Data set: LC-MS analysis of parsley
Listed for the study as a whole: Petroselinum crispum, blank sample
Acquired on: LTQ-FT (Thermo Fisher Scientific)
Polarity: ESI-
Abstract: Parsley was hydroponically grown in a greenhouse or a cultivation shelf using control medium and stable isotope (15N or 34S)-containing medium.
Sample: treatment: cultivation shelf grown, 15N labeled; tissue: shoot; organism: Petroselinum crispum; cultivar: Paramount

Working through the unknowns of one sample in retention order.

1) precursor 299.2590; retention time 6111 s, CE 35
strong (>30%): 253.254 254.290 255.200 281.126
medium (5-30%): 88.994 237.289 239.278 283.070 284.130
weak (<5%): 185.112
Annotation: Tentative composition C18H35O3-. Some main peaks are unassigned, so the spectrum may be mixed.

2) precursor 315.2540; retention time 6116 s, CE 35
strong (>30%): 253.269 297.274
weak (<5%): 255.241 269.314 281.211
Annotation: Tentative composition C18H35O4-. A better scan would help confirm this. Some main peaks are unassigned, so the spectrum may be mixed.

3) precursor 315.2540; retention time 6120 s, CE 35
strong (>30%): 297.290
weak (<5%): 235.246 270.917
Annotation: Tentative composition C18H35O4-. Some main peaks are unassigned, so the spectrum may be mixed.
